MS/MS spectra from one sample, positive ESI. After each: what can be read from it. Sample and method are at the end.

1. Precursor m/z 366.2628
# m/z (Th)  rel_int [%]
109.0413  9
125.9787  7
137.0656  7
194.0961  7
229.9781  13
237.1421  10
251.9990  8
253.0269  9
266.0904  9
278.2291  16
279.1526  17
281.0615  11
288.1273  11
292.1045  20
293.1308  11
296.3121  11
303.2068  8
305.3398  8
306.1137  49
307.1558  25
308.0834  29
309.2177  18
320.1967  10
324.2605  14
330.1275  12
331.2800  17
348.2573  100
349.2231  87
Best ion formula, uncertain: C21H36NO4+. Some main peaks are unassigned, so the spectrum may be mixed. Retention 1765 s.

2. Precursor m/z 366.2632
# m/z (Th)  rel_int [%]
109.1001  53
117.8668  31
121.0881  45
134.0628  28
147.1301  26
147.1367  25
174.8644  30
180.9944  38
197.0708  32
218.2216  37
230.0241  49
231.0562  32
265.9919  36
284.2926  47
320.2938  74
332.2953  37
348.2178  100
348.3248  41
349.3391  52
Best ion formula, uncertain: C21H36NO4+. A better scan would help confirm this. Retention 1808 s.

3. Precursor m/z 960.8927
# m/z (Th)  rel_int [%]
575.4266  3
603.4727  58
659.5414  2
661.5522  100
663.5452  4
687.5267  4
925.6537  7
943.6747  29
The ion is C61H118NO6+. A better scan would help confirm this. Some main peaks are unassigned, so the spectrum may be mixed. Retention 1792 s.

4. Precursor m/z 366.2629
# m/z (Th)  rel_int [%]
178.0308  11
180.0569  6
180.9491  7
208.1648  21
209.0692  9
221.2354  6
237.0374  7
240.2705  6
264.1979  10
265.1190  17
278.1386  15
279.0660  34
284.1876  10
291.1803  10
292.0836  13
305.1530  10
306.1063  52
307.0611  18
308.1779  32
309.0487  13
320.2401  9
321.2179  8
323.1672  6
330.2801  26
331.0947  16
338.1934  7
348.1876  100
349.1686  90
Best ion formula, uncertain: C21H36NO4+. A better scan would help confirm this. Some main peaks are unassigned, so the spectrum may be mixed. Retention 1822 s.

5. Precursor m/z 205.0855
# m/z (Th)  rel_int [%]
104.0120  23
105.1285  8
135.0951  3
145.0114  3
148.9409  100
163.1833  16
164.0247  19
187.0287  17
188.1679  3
Best ion formula, uncertain: C12H13O3+. A better scan would help confirm this. Some main peaks are unassigned, so the spectrum may be mixed. Retention 1816 s.

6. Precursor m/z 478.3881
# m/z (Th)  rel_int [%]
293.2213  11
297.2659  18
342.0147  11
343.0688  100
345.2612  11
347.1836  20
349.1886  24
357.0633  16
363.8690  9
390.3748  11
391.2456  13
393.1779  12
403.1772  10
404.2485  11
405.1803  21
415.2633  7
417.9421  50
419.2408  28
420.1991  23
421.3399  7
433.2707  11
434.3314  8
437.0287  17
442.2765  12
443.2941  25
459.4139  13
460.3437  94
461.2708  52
Best ion formula, uncertain: C29H52NO4+. Some main peaks are unassigned, so the spectrum may be mixed. Retention 1801 s.

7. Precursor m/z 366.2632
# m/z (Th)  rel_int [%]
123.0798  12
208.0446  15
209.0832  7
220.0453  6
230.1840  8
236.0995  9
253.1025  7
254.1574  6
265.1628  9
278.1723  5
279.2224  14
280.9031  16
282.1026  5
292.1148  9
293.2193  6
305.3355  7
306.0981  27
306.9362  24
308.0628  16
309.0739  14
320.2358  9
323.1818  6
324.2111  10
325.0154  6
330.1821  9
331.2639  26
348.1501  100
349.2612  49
Best ion formula, uncertain: C21H36NO4+. Some main peaks are unassigned, so the spectrum may be mixed. Retention 1809 s.

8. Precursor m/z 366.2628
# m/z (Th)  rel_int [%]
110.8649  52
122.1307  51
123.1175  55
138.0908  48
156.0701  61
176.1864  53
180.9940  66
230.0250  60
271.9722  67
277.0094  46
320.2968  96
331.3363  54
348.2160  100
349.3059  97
Best ion formula, uncertain: C21H36NO4+. A better scan would help confirm this. Retention 1765 s.

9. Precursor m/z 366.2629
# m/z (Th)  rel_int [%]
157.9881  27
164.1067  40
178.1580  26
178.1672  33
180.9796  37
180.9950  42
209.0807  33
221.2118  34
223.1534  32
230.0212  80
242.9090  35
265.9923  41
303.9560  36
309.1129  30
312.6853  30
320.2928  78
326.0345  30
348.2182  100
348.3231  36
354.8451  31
Best ion formula, uncertain: C21H36NO4+. A better scan would help confirm this. Retention 1821 s.

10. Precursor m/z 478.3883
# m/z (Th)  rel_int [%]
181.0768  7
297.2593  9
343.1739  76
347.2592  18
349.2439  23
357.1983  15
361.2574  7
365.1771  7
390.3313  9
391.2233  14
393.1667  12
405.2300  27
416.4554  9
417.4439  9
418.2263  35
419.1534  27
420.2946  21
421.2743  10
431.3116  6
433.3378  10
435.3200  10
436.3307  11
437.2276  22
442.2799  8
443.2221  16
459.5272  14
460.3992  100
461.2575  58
Best ion formula, uncertain: C29H52NO4+. A better scan would help confirm this. Some main peaks are unassigned, so the spectrum may be mixed. Retention 1825 s.

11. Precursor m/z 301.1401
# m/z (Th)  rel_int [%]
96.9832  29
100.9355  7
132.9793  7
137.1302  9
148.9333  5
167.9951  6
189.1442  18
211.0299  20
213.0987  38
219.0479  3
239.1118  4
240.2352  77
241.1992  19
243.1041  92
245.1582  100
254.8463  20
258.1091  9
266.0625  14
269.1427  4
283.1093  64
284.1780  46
Best ion formula, uncertain: C16H22NaO4+. A better scan would help confirm this. Retention 1780 s.

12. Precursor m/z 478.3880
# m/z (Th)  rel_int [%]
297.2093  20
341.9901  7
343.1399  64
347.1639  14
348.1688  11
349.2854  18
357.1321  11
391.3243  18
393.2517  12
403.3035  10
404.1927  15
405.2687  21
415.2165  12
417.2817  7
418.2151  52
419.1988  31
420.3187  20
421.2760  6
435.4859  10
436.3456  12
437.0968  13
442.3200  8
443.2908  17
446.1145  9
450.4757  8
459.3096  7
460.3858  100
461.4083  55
Best ion formula, uncertain: C29H52NO4+. A better scan would help confirm this. Some main peaks are unassigned, so the spectrum may be mixed. Retention 1789 s.

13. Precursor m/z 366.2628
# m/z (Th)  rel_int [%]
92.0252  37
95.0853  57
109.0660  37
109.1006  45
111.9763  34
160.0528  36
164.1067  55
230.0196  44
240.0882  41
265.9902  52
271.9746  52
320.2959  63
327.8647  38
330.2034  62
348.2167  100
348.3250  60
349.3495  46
Best ion formula, uncertain: C21H36NO4+. A better scan would help confirm this. Retention 1832 s.

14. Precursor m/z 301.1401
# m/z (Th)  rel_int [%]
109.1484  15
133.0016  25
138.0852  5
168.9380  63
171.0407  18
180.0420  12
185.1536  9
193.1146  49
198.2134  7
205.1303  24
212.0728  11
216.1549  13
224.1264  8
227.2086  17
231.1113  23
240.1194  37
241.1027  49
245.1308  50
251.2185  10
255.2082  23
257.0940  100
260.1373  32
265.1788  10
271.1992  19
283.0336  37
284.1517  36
Best ion formula, uncertain: C16H22NaO4+. A better scan would help confirm this. Retention 1768 s.

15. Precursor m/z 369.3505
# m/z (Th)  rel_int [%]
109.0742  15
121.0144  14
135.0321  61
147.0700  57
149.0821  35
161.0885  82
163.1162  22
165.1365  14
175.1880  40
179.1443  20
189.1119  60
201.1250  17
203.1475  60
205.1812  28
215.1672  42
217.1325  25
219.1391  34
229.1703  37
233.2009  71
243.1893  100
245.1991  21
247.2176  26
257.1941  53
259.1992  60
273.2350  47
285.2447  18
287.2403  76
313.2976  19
The ion is C27H45+. A better scan would help confirm this. Some main peaks are unassigned, so the spectrum may be mixed. Retention 1788 s.

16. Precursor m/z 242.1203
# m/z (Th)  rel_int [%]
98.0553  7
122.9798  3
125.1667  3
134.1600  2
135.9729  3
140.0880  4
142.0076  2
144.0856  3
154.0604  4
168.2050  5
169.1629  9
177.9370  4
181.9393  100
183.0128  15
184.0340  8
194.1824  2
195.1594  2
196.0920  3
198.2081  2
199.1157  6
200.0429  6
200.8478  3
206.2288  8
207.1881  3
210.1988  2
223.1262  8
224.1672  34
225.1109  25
Best ion formula, uncertain: C12H20NO2S+. A better scan would help confirm this. Some main peaks are unassigned, so the spectrum may be mixed. Retention 1819 s.

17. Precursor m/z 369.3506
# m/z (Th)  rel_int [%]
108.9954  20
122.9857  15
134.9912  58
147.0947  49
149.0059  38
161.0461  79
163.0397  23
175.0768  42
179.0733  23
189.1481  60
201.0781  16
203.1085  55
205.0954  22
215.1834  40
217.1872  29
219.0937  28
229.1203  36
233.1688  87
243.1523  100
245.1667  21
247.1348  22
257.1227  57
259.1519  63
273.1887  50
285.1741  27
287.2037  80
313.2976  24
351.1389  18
The ion is C27H45+. A better scan would help confirm this. Some main peaks are unassigned, so the spectrum may be mixed. Retention 1800 s.

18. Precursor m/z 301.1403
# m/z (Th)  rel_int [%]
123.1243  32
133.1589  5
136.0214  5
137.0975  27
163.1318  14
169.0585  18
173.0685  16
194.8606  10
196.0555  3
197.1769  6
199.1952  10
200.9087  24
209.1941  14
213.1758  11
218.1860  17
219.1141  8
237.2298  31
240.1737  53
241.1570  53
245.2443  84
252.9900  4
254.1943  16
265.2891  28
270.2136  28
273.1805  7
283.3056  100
Best ion formula, uncertain: C16H22NaO4+. A better scan would help confirm this. Retention 1828 s.

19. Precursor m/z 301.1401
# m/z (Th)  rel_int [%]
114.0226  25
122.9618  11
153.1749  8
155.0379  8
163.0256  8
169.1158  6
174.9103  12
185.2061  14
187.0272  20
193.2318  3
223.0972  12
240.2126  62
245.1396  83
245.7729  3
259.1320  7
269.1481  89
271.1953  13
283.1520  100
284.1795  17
Best ion formula, uncertain: C16H22NaO4+. A better scan would help confirm this. Retention 1803 s.

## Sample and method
Source: Homo sapiens
MS platform: LTQ Velos ETD
Study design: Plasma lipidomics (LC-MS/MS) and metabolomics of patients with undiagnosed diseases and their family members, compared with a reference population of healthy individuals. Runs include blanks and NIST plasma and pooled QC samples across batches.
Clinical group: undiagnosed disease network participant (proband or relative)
Material: blood plasma
Method: LC-MS/MS lipidomics, positive mode
Project: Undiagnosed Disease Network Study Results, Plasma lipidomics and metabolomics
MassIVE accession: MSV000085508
